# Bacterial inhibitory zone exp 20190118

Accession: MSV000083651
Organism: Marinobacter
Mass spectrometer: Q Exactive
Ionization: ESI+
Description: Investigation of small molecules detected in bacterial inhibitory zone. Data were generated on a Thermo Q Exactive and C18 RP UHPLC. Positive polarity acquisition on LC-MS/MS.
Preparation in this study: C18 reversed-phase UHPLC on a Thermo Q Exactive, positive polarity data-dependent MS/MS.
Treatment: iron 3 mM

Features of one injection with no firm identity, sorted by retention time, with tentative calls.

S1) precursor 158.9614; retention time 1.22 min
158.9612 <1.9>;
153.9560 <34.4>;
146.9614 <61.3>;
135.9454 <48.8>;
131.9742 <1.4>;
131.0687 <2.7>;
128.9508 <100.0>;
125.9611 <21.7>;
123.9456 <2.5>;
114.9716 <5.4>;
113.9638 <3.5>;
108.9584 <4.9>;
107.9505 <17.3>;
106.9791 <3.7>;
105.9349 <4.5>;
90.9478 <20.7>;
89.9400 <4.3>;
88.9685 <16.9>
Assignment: Likely inorganic or metal-containing ion.

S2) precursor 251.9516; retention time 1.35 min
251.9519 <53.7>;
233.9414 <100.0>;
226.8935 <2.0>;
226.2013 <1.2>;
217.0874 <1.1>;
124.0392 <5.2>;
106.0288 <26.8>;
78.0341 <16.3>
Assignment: Precursor loses H2O to 233.9414. No formula scored well. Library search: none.

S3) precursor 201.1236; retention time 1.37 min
201.1236 <1.9> [C9H17N2O3+ (precursor)];
171.1254 <5.3>;
156.1021 <10.9> [C8H14NO2+ (loss of CH3NO)];
153.1148 <12.3>;
147.9633 <2.2>;
146.9617 <2.1>;
138.0914 <100.0> [C8H12NO+ (loss of CH5NO2)];
136.1121 <6.8>;
135.9454 <1.9>;
129.9528 <2.8>;
128.9508 <3.0>;
125.0838 <2.6>;
120.0810 <2.7>;
111.0680 <85.4>;
98.0601 <19.1> [C5H8NO+];
96.0807 <4.0> [C6H10N+];
94.0652 <15.4> [C6H8N+];
81.0701 <2.8>
Assignment: Ion formula probably C9H17N2O3+.

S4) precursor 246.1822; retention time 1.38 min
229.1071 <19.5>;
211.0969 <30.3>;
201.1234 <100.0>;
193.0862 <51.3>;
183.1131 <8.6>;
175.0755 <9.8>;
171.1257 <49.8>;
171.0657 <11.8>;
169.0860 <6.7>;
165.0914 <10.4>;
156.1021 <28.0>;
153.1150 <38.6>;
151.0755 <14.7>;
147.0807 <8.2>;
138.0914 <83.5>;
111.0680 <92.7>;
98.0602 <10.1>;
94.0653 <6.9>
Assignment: Precursor loses C2H7N to 201.1234. Low-mass fragments fit 156.1021 C8H14NO2+, 138.0914 C8H12NO+, 98.0602 C5H8NO+, 94.0653 C6H8N+. No formula scored well. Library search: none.

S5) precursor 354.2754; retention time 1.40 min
354.2755 <100.0> [C19H36N3O3+ (precursor)];
307.2746 <44.2>;
297.2177 <8.0> [C16H29N2O3+ (loss of C3H7N)];
289.2640 <65.6>;
272.2373 <2.5>;
250.2168 <38.6> [C16H28NO+];
232.2063 <35.2> [C16H26N+];
208.1701 <2.3>;
196.1333 <2.5>;
194.1540 <2.9> [C12H20NO+];
176.1437 <1.9>;
168.1384 <4.0> [C10H18NO+];
152.1435 <7.4> [C10H18N+];
139.1352 <2.2>;
135.1171 <2.3>;
109.1013 <3.8> [C8H13+];
98.0965 <22.6> [C6H12N+];
96.0809 <2.0>
Assignment: C19H36N3O3+; most likely C19H35N3O3 as [M+H]+. No structure assigned.

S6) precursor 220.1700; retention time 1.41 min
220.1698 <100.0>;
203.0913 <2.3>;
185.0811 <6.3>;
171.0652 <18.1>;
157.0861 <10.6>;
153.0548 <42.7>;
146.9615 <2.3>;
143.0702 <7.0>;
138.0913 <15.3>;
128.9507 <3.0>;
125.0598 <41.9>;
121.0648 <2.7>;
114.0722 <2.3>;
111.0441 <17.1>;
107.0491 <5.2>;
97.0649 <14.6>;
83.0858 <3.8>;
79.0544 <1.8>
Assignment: Low-mass fragments fit 138.0913 C8H12NO+, 121.0648 C8H9O+, 107.0491 C7H7O+, 97.0649 C6H9O+, 83.0858 C6H11+. No formula scored well. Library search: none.

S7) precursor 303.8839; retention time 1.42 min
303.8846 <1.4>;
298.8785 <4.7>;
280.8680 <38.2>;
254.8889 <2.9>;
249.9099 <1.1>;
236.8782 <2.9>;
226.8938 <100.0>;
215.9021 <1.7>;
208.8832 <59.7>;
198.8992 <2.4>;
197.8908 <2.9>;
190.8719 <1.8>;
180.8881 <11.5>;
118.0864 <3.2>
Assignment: Likely inorganic or metal-containing ion.

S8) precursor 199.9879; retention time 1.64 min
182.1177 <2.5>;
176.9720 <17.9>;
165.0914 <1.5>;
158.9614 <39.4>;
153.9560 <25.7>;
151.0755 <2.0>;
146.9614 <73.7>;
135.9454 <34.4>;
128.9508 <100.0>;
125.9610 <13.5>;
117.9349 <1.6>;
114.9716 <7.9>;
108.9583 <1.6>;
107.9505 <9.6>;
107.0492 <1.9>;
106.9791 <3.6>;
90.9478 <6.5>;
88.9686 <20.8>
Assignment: Likely inorganic or metal-containing ion.
